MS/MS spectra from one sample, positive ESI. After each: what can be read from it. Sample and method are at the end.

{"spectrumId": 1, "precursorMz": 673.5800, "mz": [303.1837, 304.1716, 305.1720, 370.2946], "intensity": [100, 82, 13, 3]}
Tentative composition C45H76NaO2+. The selected precursor is its M+2 isotope peak. RT = 28.5 min

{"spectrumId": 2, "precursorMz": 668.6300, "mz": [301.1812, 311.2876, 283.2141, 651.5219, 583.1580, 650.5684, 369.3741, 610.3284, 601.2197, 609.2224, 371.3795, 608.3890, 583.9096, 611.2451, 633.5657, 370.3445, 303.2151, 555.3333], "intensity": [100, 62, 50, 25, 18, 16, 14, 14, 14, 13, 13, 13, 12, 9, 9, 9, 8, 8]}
Tentative composition C45H82NO2+. This scan alone may not settle the call. RT = 28.8 min

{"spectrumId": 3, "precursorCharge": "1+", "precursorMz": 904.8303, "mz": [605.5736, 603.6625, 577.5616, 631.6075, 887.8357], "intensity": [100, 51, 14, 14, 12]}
Ion formula C57H110NO6+; adduct and structure open. Class: Glycerolipids. This scan alone may not settle the call. (p = 0.98). RT = 28.6 min

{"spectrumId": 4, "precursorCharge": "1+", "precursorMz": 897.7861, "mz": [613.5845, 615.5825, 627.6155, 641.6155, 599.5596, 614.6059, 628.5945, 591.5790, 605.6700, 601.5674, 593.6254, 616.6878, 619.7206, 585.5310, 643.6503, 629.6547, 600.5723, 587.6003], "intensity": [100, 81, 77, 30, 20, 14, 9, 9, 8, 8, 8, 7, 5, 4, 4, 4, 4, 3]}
Tentative composition C56H106NaO6+. This scan alone may not settle the call. RT = 29.0 min

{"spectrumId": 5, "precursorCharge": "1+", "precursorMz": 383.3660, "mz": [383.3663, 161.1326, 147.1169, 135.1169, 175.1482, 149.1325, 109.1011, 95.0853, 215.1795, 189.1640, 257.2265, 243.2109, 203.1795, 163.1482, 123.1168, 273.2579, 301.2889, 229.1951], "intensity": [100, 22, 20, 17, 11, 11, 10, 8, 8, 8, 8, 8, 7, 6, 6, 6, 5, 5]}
Ion formula C28H47+; adduct and structure open. Class: Steroids and steroid derivatives. (p = 1.00). RT = 28.7 min.
Peaks:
- 383.3663 = C28H47+ (precursor)
- 301.2889 = C22H37+
- 273.2579 = C20H33+
- 257.2265 = C19H29+
- 243.2109 = C18H27+
- 229.1951 = C17H25+
- 215.1795 = C16H23+
- 203.1795 = C15H23+
- 189.1640 = C14H21+
- 175.1482 = C13H19+
- 163.1482 = C12H19+
- 161.1326 = C12H17+
- 149.1325 = C11H17+
- 147.1169 = C11H15+
- 135.1169 = C10H15+
- 123.1168 = C9H15+
- 109.1011 = C8H13+
- 95.0853 = C7H11+
Ranked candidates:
- Campesterol, CC(C)C(C)CCC(C)C1CCC2C3CC=C4CC(O)CCC4(C)C3CCC12C as [M+H-H2O]+: 0.30
- 6alpha-hydroxycampestanol, CC(C)C(C)CCC(C)C1CCC2C3CC(O)C4CC(O)CCC4(C)C3CCC12C as [M+H-2H2O]+: 0.04
- not listed: 0.66

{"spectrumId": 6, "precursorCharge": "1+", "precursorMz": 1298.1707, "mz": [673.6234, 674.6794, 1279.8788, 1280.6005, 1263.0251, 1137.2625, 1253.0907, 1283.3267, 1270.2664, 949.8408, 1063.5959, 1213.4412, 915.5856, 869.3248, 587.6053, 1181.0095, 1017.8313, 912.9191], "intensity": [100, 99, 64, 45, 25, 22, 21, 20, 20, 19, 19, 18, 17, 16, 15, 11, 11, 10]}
Tentative composition C90H153O4+. This ion alone may not settle the call. RT = 29.2 min

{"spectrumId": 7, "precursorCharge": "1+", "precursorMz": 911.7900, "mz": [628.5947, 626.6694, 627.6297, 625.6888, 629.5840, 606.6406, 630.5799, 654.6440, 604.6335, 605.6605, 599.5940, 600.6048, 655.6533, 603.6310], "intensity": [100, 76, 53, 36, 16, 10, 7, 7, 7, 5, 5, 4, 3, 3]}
Tentative composition C57H106NaO6+. The selected precursor is its M+2 isotope peak. (p = 0.73). RT = 28.7 min

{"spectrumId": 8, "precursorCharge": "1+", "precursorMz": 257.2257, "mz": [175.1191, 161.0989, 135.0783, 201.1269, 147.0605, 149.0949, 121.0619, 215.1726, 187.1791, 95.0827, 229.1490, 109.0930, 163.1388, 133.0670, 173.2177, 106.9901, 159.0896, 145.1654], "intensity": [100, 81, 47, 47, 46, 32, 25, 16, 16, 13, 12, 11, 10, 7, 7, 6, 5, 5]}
Ion formula C19H29+; adduct and structure open. This scan alone may not settle the call. Some main peaks are unassigned, so the spectrum may be mixed. RT = 28.5 min

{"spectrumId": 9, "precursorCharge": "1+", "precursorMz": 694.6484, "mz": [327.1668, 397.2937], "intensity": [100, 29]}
Tentative composition C47H84NO2+. This scan alone may not settle the call. Some main peaks are unassigned, so the spectrum may be mixed. RT = 29.0 min

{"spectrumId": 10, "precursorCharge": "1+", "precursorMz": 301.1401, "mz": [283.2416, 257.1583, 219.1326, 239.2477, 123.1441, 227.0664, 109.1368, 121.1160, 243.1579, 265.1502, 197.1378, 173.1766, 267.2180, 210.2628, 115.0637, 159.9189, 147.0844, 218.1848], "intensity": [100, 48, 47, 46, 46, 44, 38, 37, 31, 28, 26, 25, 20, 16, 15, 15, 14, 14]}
Tentative composition C16H22NaO4+. This scan alone may not settle the call. RT = 28.8 min

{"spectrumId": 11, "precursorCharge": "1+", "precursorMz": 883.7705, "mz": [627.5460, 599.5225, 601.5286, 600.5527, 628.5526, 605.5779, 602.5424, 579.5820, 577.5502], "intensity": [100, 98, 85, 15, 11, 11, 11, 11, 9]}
Ion formula C55H104NaO6+; adduct and structure open. This scan alone may not settle the call. RT = 28.8 min

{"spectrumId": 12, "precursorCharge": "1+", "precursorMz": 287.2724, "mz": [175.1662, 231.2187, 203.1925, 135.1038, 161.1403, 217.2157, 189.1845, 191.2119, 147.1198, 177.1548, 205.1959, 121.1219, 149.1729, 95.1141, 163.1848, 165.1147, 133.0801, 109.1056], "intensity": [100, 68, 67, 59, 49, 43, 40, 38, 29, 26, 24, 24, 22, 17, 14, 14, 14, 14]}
Ion formula C21H35+; adduct and structure open. This scan alone may not settle the call. Some main peaks are unassigned, so the spectrum may be mixed. RT = 28.5 min

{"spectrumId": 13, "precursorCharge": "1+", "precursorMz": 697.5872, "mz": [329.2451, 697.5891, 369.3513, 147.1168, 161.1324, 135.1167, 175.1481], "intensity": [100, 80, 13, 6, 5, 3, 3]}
C47H78NaO2+; most likely C47H78O2 as [M+Na]+. No structure assigned. Class: Steroids and steroid derivatives. (p = 0.95). RT = 28.6 min.
Peaks:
- 697.5891 = C47H78NaO2+ (precursor)
- 369.3513 = C27H45+
- 329.2451 = C20H34NaO2+
- 161.1324 = C12H17+
- 147.1168 = C11H15+

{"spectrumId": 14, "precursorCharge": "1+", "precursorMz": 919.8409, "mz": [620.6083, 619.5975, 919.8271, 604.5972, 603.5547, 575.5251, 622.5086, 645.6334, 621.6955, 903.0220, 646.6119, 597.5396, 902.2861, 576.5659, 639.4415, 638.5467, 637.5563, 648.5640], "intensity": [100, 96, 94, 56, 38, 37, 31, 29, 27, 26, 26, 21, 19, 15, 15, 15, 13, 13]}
Tentative composition C57H111N2O6+. This ion alone may not settle the call. RT = 28.6 min

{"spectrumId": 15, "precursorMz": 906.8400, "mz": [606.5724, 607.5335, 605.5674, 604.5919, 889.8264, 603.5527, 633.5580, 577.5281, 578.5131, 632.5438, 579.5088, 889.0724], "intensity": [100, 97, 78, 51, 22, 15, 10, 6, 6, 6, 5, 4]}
Tentative composition C57H110NO6+. The selected precursor is its M+2 isotope peak. RT = 28.6 min

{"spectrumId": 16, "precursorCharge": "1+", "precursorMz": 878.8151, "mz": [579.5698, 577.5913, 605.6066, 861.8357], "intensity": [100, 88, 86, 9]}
Tentative composition C55H108NO6+. RT = 28.7 min.
Peaks:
- 579.5698 = C38H75O3+
- 577.5913 = C39H77O2+

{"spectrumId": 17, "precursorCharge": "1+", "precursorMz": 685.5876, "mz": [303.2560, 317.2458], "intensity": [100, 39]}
Ion formula C46H78NaO2+; adduct and structure open. This scan alone may not settle the call. Some main peaks are unassigned, so the spectrum may be mixed. RT = 28.8 min

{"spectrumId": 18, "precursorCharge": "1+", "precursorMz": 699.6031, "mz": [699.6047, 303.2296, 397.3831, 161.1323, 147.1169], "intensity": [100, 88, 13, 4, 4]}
Likely SE 29:1/18:2, CCCCCC=CCC=CCCCCCCCC(=O)OC1CCC2(C)C(=CCC3C2CCC2(C)C(C(C)CCC(CC)C(C)C)CCC32)C1 or a close isomer (C47H80O2, [M+Na]+). Class: Steroids and steroid derivatives. (p = 0.79). RT = 28.9 min.
Peaks:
- 699.6047 = C47H80NaO2+ (precursor)
- 397.3831 = C29H49+
- 303.2296 = C18H32NaO2+
- 161.1323 = C12H17+
- 147.1169 = C11H15+
Ranked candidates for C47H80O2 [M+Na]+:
- SE 29:1/18:2, CCCCCC=CCC=CCCCCCCCC(=O)OC1CCC2(C)C(=CCC3C2CCC2(C)C(C(C)CCC(CC)C(C)C)CCC32)C1: 0.79
- not listed: 0.21

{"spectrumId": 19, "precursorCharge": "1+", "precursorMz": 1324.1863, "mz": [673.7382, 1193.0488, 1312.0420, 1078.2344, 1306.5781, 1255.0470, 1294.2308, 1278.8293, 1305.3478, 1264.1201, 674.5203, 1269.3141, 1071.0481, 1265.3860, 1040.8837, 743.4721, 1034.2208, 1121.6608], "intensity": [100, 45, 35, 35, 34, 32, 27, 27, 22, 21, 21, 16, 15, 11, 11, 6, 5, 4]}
Ion formula C90H156NaO4+; adduct and structure open. This ion alone may not settle the call. Some main peaks are unassigned, so the spectrum may be mixed. RT = 29.2 min

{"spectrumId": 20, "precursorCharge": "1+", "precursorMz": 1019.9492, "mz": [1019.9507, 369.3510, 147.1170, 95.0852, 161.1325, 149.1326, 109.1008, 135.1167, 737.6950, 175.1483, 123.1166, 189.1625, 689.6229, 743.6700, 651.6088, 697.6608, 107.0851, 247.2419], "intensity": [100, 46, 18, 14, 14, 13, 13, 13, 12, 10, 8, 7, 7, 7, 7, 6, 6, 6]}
C72H123O2+; most likely C72H122O2 as [M+H]+. No structure assigned. This scan alone may not settle the call. (p = 0.70). RT = 29.1 min.
Peaks:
- 1019.9507 = C72H123O2+ (precursor)
- 743.6700 = C52H87O2+
- 737.6950 = C54H89+
- 689.6229 = C48H81O2+
- 651.6088 = C45H79O2+
- 369.3510 = C27H45+
- 247.2419 = C18H31+
- 175.1483 = C13H19+
- 161.1325 = C12H17+
- 149.1326 = C11H17+
- 147.1170 = C11H15+
- 135.1167 = C10H15+
- 123.1166 = C9H15+
- 109.1008 = C8H13+
- 107.0851 = C8H11+
- 95.0852 = C7H11+
Ranked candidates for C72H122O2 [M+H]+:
- CC(C)CCCC(C)C1CCC2C3CC=C4CC(CCCCCCCCC=CCCCCCCCC(=O)OC5CCC6(C)C(=CCC7C6CCC6(C)C(C(C)CCCC(C)C)CCC76)C5)CCC4(C)C3CCC12C: 0.25
- not listed: 0.75

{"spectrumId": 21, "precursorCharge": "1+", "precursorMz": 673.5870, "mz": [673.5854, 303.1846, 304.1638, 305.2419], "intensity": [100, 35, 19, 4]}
Tentative composition C45H78NaO2+. This scan alone may not settle the call. RT = 28.8 min

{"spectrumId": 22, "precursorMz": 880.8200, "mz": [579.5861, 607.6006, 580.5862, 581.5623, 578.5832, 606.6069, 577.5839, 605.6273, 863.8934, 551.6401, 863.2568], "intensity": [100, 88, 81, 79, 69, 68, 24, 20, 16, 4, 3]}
Tentative composition C55H108NO6+. The selected precursor is its M+2 isotope peak. RT = 28.6 min

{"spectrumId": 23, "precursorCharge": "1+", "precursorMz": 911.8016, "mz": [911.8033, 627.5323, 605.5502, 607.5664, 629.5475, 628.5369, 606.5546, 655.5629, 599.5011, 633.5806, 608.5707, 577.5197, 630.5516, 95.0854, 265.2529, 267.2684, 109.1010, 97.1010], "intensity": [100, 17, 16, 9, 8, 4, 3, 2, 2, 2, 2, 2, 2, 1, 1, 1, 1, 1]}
C57H108NaO6+; most likely C57H108O6 as [M+Na]+. No structure assigned. Class: Glycerolipids. (p = 0.87). RT = 29.2 min.
Peaks:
- 911.8033 = C57H108NaO6+ (precursor)
- 655.5629 = C41H76NaO4+
- 627.5323 = C39H72NaO4+
- 607.5664 = C39H75O4+
- 599.5011 = C37H68NaO4+
- 577.5197 = C37H69O4+
- 267.2684 = C18H35O+
- 265.2529 = C18H33O+
- 109.1010 = C8H13+
- 97.1010 = C7H13+
- 95.0854 = C7H11+

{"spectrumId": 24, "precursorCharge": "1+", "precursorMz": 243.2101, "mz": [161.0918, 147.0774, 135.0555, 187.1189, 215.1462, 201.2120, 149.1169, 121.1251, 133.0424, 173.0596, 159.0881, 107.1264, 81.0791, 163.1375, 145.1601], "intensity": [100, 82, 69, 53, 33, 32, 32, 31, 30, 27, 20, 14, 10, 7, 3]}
Ion formula C18H27+; adduct and structure open. This scan alone may not settle the call. Some main peaks are unassigned, so the spectrum may be mixed. RT = 29.2 min

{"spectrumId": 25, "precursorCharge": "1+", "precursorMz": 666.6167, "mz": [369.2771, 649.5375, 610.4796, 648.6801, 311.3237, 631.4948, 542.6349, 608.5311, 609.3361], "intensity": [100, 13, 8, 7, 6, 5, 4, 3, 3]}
A weak lead: CE 18:2, C45H76O2, [M+NH4]+. This scan alone may not settle the call. (p = 0.54). RT = 28.8 min.
Peaks:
- 369.2771 = C25H37O2+

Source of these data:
Sample origin: Homo sapiens
Mass spectrometer: LTQ Velos ETD
Study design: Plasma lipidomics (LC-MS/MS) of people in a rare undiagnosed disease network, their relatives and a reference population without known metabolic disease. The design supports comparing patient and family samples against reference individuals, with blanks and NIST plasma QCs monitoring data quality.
Material: blood plasma
Clinical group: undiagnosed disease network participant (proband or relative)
Method: LC-MS/MS lipidomics positive mode
Project: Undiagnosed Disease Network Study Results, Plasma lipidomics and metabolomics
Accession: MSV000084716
